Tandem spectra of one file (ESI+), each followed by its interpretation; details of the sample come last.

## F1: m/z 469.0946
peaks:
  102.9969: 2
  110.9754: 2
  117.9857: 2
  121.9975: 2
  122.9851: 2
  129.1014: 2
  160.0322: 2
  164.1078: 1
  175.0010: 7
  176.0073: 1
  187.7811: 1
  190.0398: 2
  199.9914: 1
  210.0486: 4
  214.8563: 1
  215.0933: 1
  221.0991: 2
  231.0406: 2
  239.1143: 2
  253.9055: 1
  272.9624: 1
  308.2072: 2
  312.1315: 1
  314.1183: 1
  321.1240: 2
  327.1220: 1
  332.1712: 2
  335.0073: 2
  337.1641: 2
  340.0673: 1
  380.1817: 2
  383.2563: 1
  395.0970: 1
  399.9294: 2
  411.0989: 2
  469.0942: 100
Neutral losses: C2H2O3 to 395.0970. Small ions: 164.1078 C10H14NO+. Formula: undetermined. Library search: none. tR 3.2 min. Energy setting: 15.

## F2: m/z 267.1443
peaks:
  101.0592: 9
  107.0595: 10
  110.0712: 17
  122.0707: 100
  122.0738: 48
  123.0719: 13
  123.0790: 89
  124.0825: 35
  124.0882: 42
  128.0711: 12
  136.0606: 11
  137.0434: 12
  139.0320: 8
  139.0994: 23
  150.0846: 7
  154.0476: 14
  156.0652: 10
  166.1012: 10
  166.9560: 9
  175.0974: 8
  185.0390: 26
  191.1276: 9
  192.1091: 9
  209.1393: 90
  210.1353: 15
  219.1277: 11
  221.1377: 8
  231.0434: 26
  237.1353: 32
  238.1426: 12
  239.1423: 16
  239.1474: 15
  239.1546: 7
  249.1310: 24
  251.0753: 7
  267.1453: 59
Neutral losses: CH2O to 237.1353. Formula candidates: C12H19N4O3+ (score 0.80, explains 63%). The first would be C12H18N4O3 as [M+H]+. Under C12H19N4O3+: peaks explained: 237.1353 C11H17N4O2+, 209.1393 C10H17N4O+, 175.0974 C9H11N4+, 156.0652 C7H10NO3+, 128.0711 C6H10NO2+, 122.0707 C6H8N3+, 110.0712 C5H8N3+, 107.0595 C6H7N2+, 101.0592 C5H9O2+. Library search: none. tR 2.1 min. Energy setting: 15.

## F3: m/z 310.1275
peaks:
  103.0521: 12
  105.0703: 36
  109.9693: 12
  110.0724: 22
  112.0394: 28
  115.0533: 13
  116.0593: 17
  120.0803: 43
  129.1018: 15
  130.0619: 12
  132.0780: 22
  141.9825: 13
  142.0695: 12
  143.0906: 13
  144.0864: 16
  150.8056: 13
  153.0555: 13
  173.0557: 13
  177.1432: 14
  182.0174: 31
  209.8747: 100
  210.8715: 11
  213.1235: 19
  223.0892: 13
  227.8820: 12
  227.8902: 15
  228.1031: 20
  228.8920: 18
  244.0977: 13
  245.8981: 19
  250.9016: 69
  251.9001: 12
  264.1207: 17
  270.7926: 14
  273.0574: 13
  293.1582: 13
Best ion formula, uncertain: C15H20NO6+. A better scan would help confirm this. Much of the strong signal is not assigned to this ion. tR 3.8 min. Energy setting: 15.

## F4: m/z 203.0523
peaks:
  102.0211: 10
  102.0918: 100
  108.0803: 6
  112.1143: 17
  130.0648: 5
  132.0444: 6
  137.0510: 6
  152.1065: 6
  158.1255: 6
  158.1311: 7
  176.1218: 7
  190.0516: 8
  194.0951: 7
Small ions: 130.0648 C9H8N+. Formula: undetermined. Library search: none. tR 1.5 min. Energy setting: 15.

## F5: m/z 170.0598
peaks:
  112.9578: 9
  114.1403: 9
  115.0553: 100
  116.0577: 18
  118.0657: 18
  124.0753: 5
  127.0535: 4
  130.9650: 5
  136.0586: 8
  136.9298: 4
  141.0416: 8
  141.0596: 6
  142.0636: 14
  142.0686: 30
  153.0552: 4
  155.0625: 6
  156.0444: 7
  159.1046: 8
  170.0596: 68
Best ion formula, uncertain: C11H8NO+. tR 3.6 min. Energy setting: 15.
Peaks:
- 170.0596: C11H8NO+ precursor
- 156.0444: C10H6NO+ (CH2 lost)
- 127.0535: C10H7+ (HNCO lost)
- 115.0553: C9H7+ (C2HNO lost)

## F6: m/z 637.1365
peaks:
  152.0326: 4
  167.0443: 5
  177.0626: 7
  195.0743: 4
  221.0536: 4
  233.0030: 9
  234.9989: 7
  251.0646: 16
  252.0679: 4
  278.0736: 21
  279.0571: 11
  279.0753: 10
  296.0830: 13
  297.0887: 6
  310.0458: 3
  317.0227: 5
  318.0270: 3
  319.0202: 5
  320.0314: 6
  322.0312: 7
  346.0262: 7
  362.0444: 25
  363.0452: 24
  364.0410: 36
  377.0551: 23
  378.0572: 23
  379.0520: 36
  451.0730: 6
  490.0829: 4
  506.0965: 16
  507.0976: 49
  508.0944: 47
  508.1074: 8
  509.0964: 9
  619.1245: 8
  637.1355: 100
Formula candidates: C20H31N4NaO16P+ (score 0.13, explains 100%). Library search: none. tR 1.8 min. Energy setting: 15.

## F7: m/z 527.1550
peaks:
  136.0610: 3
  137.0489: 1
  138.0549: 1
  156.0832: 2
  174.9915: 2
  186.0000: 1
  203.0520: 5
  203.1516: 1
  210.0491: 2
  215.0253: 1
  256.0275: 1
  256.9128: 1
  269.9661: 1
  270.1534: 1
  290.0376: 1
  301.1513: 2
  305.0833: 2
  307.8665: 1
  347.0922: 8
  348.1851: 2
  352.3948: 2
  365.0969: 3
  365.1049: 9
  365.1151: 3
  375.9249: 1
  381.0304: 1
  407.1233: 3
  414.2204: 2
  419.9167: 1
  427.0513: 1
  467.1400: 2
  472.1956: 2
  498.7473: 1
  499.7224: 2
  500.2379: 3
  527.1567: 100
Composition C18H32NaO16+; not identified further. tR 3.0 min. Energy setting: 15.

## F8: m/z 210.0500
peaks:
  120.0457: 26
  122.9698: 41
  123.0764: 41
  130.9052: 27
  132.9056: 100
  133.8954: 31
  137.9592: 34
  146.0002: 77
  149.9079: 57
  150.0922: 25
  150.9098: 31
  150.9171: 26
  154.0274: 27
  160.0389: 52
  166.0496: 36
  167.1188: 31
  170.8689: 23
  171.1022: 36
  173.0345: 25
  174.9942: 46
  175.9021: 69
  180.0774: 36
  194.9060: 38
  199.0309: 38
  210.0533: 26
Formula: undetermined. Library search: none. tR 3.3 min. Energy setting: 15.

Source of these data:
MS platform: Waters SYNAPT G2-S
